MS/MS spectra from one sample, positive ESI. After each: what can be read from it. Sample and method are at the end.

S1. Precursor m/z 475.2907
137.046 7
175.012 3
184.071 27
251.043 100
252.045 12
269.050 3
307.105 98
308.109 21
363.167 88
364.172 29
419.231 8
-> Assigned ions: 419.231 C24H36O4P+, 363.167 C20H28O4P+, 307.105 C16H20O4P+, 251.043 C12H12O4P+. Tentatively bis(2,4-ditert-butylphenyl) hydrogen phosphate, CC(C)(C)c1ccc(OP(=O)(O)Oc2ccc(C(C)(C)C)cc2C(C)(C)C)c(C(C)(C)C)c1 (C28H43O4P, [M+H]+). Likely class: Organic phosphoric acids and derivatives. RT 7.9 min.
Structure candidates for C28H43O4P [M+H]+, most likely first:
bis(2,4-ditert-butylphenyl) hydrogen phosphate, CC(C)(C)c1ccc(OP(=O)(O)Oc2ccc(C(C)(C)C)cc2C(C)(C)C)c(C(C)(C)C)c1 56%
something else 44%

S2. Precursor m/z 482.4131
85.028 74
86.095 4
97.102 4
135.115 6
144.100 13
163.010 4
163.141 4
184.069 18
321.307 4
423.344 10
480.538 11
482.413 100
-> Fragments: 423.344 C26H47O4+, 144.100 C7H14NO2+, 85.028 C4H5O2+. Tentative composition C29H56NO4+. Likely class: Fatty Acyls. RT 8.2 min.

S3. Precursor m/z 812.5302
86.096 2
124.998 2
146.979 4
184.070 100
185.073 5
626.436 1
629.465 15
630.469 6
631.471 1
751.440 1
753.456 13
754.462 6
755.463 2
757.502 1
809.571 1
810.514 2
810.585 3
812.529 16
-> Neutral losses: C3H9N to 753.456. Tentative composition C42H80NNaO10P+. Likely class: Glycerophospholipids. RT 8.3 min.

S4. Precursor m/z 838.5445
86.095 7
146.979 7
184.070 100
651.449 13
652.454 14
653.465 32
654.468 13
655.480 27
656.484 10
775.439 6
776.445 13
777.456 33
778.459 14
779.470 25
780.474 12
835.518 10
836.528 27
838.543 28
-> Neutral losses: C3H9N to 779.470. Small ions: 86.095 C5H12N+. No confident formula. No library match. RT 8.3 min.

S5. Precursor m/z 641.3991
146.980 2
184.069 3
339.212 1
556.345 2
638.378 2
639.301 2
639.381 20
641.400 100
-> Tentative composition C36H58NaO8+. This scan alone may not settle the call. RT 8.4 min.

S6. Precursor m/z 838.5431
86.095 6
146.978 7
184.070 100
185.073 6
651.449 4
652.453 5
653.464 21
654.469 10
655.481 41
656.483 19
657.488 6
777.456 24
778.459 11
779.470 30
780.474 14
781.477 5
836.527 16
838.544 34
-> Neutral losses: C3H9N to 779.470. Small ions: 86.095 C5H12N+. No confident formula. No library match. RT 8.5 min.

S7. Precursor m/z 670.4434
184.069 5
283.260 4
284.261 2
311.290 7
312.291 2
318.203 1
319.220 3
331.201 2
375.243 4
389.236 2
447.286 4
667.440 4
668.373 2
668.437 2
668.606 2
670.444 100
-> Tentative composition C36H65NO8P+. This scan alone may not settle the call. RT 8.8 min.

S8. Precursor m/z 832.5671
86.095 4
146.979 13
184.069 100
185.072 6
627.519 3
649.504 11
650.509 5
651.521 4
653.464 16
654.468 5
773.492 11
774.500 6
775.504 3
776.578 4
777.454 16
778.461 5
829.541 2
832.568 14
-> Neutral losses: C3H9N to 773.492. Tentative composition C46H82NNaO8P+. What was isolated is the M+2 isotope of that ion. RT 8.8 min.

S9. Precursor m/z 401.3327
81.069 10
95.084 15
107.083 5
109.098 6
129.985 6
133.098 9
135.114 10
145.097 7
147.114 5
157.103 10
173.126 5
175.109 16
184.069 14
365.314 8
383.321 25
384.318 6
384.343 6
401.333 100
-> Neutral losses: H2O to 383.321. Small ions: 81.069 C6H9+. Ranked ion formulas (unconfirmed): C22H45N2O4+ 0.43. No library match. RT 8.8 min.

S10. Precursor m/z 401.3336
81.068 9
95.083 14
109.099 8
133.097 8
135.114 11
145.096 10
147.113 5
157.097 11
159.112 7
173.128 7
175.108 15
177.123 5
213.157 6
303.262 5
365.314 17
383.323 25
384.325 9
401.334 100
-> Neutral losses: H2O to 383.323, 2 H2O to 365.314. No confident formula. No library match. RT 8.8 min.

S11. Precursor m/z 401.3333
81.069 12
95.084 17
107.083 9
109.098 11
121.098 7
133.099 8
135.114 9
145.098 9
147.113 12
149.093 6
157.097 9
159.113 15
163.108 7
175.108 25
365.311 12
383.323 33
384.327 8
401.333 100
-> Neutral losses: H2O to 383.323, 2 H2O to 365.311. No confident formula. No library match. RT 8.9 min.

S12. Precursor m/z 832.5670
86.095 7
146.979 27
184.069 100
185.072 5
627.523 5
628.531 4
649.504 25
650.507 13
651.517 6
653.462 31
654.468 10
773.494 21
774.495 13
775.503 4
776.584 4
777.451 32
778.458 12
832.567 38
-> Neutral losses: C3H9N to 773.494. Tentative composition C46H82NNaO8P+. What was isolated is the M+2 isotope of that ion. RT 8.9 min.

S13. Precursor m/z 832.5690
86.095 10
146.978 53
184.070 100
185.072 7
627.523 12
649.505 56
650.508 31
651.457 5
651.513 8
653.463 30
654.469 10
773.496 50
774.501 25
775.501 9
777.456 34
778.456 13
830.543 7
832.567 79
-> Neutral losses: C3H9N to 773.496. Peaks explained: 773.496 C43H75NaO8P+, 653.463 C39H67NaO4P+. Tentative composition C46H84NNaO8P+. Likely class: Glycerophospholipids. RT 8.9 min.

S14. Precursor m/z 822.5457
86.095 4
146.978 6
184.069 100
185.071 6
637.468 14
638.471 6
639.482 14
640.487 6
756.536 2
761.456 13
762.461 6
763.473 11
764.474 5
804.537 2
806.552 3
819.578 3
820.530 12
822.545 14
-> Neutral losses: C3H9N to 763.473. Tentative composition C44H80NNaO9P+. What was isolated is the M+2 isotope of that ion. RT 9.1 min.

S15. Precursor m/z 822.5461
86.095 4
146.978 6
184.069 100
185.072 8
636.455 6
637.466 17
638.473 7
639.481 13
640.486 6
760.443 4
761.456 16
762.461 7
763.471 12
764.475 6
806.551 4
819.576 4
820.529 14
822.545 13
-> Neutral losses: C3H9N to 763.471. Tentative composition C44H80NNaO9P+. What was isolated is the M+2 isotope of that ion. RT 9.1 min.

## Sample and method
Organism: Mus musculus
MS platform: impact
Preparation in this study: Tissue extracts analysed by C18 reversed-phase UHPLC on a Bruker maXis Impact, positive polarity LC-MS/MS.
Treatment: Candida colonization
Method: C18 RP-UHPLC positive maXis Impact
Material: uterus
Accession: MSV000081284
